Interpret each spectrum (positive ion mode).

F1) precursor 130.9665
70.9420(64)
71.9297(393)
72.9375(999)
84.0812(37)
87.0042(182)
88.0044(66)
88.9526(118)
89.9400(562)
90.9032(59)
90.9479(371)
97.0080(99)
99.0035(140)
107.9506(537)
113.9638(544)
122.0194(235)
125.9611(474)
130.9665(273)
Likely inorganic or metal-containing ion. Retention 2.2 min.

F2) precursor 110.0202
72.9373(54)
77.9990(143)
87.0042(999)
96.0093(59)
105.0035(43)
Likely magnesium adduct ion: MgC2H4N3O+. A better scan would help confirm this. Retention 2.2 min.

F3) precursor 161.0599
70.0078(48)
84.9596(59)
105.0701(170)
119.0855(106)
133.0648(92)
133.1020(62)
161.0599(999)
The ion is C10H9O2+. Retention 2.3 min.

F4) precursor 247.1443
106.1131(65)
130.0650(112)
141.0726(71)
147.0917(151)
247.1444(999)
Tentative composition C14H19N2O2+. Retention 2.4 min.
Fragment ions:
247.1444: precursor
147.0917: C9H11N2+
130.0650: C9H8N+

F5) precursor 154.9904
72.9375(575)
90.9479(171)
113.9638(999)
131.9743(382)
Likely inorganic or metal-containing ion. Retention 2.4 min.

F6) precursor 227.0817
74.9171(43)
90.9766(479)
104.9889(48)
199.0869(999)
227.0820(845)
Tentative composition C13H11N2O2+. Retention 2.5 min.
Fragment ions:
227.0820: precursor
199.0869: C12H11N2O+

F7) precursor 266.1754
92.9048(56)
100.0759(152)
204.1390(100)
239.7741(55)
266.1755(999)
C15H24NO3+; most likely C15H23NO3 as [M+H]+. No structure assigned. A better scan would help confirm this. Retention 2.5 min.
Fragment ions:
266.1755: precursor
204.1390: C13H18NO+
100.0759: C5H10NO+

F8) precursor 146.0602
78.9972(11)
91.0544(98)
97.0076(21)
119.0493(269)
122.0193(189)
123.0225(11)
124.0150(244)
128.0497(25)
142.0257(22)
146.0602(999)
The ion is C9H8NO+. Retention 2.6 min.

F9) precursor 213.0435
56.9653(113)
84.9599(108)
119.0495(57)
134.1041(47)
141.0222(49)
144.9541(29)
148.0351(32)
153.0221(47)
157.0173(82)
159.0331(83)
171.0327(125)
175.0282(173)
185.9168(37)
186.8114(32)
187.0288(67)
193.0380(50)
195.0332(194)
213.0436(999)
Likely calcium adduct ion: CaC8H13O4+. Retention 2.7 min.

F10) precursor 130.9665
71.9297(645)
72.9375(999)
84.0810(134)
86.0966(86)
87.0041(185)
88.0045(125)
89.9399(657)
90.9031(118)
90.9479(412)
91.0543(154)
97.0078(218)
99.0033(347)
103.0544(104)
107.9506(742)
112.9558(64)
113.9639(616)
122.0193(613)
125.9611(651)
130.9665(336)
Likely iron adduct ion: FeC2H5NO2+. Retention 2.7 min.

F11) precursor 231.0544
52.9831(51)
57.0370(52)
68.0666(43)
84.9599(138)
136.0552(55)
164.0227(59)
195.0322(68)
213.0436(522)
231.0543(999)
Likely calcium adduct ion: CaC8H15O5+. Retention 2.7 min.

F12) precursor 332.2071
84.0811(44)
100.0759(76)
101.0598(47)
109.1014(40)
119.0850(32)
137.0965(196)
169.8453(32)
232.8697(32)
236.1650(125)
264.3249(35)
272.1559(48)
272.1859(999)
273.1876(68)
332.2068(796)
C16H30NO6+; most likely C16H29NO6 as [M+H]+. No structure assigned. Retention 2.7 min.
Fragment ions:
332.2068: precursor
272.1859: C14H26NO4+
236.1650: C14H22NO2+
137.0965: C9H13O+
109.1014: C8H13+
101.0598: C5H9O2+
100.0759: C5H10NO+
84.0811: C5H10N+

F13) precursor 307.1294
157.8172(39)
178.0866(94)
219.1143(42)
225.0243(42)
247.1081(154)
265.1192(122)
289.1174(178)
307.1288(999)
C15H19N2O5+; most likely C15H18N2O5 as [M+H]+. No structure assigned. Retention 2.7 min.
Fragment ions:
307.1288: precursor
265.1192: C13H17N2O4+
247.1081: C13H15N2O3+
178.0866: C10H12NO2+

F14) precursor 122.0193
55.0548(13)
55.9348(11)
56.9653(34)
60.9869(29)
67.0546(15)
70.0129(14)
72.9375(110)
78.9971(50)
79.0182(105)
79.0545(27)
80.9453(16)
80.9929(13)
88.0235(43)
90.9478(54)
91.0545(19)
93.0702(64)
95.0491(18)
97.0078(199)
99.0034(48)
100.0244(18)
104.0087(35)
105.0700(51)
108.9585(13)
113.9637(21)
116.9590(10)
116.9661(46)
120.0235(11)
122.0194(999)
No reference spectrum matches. No formula scored well. Losses from the precursor: H2O to 104.0087. Retention 2.7 min.

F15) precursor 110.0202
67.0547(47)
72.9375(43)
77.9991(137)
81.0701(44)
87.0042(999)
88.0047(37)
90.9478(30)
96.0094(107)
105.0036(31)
Likely magnesium adduct ion: MgC2H4N3O+. A better scan would help confirm this. Retention 2.8 min.

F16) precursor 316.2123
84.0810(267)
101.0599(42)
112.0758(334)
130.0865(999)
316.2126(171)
C16H30NO5+; most likely C16H29NO5 as [M+H]+. No structure assigned. Retention 2.8 min.
Fragment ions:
316.2126: precursor
130.0865: C6H12NO2+
112.0758: C6H10NO+
101.0599: C5H9O2+
84.0810: C5H10N+

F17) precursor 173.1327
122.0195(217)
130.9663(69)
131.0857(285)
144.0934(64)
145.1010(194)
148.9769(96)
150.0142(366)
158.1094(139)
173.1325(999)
Tentative composition C13H17+. A better scan would help confirm this. Retention 2.9 min.

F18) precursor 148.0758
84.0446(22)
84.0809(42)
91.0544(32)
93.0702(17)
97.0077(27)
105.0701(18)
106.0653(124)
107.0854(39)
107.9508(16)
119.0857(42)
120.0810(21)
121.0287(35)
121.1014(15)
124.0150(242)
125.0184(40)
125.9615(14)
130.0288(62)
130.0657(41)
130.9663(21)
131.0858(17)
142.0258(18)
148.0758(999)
The ion is C9H10NO+. Retention 2.9 min.

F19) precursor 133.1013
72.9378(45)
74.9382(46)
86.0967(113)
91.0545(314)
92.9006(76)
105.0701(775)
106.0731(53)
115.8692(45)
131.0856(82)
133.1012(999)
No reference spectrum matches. No formula scored well. Losses from the precursor: C2H4 to 105.0701, C3H6 to 91.0545. Fragments with one fitting formula: 131.0856 C10H11+, 105.0701 C8H9+, 91.0545 C7H7+. Retention 2.9 min.

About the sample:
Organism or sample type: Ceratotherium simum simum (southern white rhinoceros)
Acquired on: Q Exactive
Study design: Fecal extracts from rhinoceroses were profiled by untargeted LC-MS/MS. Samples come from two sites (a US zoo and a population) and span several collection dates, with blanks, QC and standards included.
Setting: zoo
Sex: female
Method: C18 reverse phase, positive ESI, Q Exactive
Latitude and longitude as deposited: 32.88 N, 117.23 W
Extract: methanol-water (1:1)
Health: healthy
Material: feces
Project: SD Zoo - Rhino fecal samples 2019
Repository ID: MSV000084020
